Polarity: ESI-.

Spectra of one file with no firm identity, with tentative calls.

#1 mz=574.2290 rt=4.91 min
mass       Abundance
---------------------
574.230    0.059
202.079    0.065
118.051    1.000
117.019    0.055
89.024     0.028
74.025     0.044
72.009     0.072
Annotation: Small ions: 118.051 C4H8NO3-, 117.019 C4H5O4-, 72.009 C2H2NO2-. Formula candidates: C29H36NO11- 0.87. Top candidate: [M-H]- of C29H37NO11.

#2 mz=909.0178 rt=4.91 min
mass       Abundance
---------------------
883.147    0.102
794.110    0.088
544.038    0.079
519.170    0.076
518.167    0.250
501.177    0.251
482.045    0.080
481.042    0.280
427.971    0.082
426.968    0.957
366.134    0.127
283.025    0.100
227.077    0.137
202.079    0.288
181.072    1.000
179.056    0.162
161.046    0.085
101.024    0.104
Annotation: Small ions: 161.046 C6H9O5-, 101.024 C4H5O3-.

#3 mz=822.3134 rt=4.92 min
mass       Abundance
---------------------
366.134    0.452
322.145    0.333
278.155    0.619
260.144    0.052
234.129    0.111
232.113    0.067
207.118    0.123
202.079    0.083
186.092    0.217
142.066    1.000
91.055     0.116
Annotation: Small ions: 142.066 C10H8N-, 91.055 C7H7-.

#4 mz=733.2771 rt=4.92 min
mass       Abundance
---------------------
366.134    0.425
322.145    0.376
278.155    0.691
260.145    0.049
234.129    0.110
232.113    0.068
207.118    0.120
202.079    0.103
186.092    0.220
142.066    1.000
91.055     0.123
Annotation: Small ions: 142.066 C10H8N-, 91.055 C7H7-. Formula candidates: C42H41N2O10- 0.37.

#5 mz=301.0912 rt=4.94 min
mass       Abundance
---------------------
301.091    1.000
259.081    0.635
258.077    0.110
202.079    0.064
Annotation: Precursor loses C2H2O to 259.081. Ion formula C16H14NO5-; adduct and structure open. What was isolated is the M+1 isotope of that ion.

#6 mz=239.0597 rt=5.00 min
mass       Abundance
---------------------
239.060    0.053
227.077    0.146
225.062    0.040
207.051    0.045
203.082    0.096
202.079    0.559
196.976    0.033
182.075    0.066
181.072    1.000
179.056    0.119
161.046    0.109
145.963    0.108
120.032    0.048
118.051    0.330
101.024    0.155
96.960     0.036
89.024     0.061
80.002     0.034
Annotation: Small ions: 161.046 C6H9O5-, 101.024 C4H5O3-, 89.024 C3H5O3-.

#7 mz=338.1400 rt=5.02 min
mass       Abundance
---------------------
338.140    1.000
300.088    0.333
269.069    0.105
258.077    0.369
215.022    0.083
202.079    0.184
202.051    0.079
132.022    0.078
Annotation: Tentative composition C20H20NO4-. Confidence 0.74.

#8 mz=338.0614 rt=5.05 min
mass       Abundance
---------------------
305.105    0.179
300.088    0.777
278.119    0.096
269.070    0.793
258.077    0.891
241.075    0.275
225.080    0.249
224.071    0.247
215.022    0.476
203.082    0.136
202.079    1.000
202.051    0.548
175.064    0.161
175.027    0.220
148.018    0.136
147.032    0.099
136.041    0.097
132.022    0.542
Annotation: Likely formula C16H15NO5 ([M+Cl]-, ion C16H15ClNO5-). What was isolated is the M+2 isotope of that ion. Confidence 0.86.

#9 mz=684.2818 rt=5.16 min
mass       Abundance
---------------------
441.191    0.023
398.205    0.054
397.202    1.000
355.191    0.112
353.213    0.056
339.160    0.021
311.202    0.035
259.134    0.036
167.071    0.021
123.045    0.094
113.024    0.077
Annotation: Small ions: 123.045 C7H7O2-, 113.024 C5H5O3-. Formula candidates: C39H42NO10- 0.74. Top candidate: [M-H]- of C39H43NO10.

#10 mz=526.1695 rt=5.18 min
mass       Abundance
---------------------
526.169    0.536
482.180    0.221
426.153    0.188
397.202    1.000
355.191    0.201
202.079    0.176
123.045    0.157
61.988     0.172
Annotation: Precursor loses CO2 to 482.180. Small ions: 123.045 C7H7O2-.

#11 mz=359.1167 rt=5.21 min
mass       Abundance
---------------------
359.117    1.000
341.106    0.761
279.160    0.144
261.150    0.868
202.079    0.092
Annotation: Precursor loses H2O to 341.106, SO3 to 279.160. Tentative composition C16H23O7S-. Confidence 0.52.

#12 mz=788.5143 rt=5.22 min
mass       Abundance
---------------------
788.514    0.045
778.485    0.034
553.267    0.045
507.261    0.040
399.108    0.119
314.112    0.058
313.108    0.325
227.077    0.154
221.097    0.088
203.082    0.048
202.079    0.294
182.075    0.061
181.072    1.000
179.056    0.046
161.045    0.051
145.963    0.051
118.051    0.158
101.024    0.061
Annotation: Small ions: 161.045 C6H9O5-, 118.051 C4H8NO3-, 101.024 C4H5O3-.

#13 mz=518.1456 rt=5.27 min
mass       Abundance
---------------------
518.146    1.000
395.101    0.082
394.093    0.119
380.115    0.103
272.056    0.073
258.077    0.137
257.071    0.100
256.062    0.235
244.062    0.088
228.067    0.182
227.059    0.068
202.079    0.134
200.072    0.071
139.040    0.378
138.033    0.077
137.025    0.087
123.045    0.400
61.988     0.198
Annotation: Small ions: 139.040 C7H7O3-, 123.045 C7H7O2-. Formula candidates: C28H24NO9- 0.89.

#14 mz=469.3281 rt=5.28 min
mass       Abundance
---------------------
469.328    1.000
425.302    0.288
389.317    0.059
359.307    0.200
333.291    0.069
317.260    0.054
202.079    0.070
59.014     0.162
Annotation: Small ions: 59.014 C2H3O2-. Formula candidates: C25H45N2O6- 0.90. Top candidate: [M-H]- of C25H46N2O6.

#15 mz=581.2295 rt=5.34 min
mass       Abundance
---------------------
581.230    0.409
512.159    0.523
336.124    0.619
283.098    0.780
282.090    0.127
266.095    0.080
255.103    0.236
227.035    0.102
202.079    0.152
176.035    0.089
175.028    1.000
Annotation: Formula candidates: C34H33N2O7- 0.65. Top candidate: [M-H]- of C34H34N2O7.

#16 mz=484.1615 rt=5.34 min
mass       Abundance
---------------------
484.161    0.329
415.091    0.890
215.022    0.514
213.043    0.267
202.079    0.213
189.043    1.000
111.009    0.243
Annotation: Small ions: 111.009 C5H3O3-. Formula candidates: C25H26NO9- 0.87. Top candidate: [M-H]- of C25H27NO9.

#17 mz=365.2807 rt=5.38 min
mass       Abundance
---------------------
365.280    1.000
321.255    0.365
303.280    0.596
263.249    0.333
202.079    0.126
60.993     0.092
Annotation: Tentative composition C21H37N2O3-. Confidence 0.57.

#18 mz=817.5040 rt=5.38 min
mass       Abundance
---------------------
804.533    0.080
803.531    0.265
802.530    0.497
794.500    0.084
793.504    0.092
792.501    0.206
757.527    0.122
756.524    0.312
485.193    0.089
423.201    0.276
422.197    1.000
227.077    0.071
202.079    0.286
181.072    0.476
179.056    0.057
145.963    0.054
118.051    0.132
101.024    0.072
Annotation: Small ions: 118.051 C4H8NO3-, 101.024 C4H5O3-.

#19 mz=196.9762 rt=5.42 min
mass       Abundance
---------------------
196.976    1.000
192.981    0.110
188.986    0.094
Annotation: Ion formula C4H5O7S-; adduct and structure open. A better scan would help confirm this.

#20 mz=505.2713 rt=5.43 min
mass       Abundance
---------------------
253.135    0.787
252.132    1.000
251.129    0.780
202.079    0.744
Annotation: Tentative composition C28H39O8-. What was isolated is the M+2 isotope of that ion.

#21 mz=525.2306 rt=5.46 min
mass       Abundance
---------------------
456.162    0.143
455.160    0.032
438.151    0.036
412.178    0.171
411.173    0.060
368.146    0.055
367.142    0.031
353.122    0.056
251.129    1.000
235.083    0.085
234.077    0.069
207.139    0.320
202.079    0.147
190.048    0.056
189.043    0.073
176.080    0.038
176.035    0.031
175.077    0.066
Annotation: Likely formula C29H35NO8 ([M-H]-, ion C29H34NO8-). What was isolated is the M+1 isotope of that ion. Confidence 0.73.

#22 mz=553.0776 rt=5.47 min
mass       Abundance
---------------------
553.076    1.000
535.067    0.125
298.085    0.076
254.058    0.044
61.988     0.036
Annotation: Precursor loses H2O to 535.067. Tentative composition C30H17O11-.

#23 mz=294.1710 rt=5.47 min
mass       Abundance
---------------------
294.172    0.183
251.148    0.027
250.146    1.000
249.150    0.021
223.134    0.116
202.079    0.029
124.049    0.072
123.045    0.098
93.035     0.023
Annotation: Likely formula C16H25NO4 ([M-H]-, ion C16H24NO4-).

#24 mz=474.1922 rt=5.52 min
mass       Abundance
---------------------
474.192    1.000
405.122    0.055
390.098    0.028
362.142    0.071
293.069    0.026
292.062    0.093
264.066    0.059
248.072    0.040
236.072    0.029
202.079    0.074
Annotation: Tentative composition C28H28NO6-. Confidence 0.71.

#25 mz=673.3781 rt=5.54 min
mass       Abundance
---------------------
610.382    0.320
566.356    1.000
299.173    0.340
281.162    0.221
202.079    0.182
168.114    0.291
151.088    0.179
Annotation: Small ions: 168.114 C8H14N3O-, 151.088 C8H11N2O-. Formula candidates: C30H53N6O11- 0.74. Top candidate: [M-H]- of C30H54N6O11.
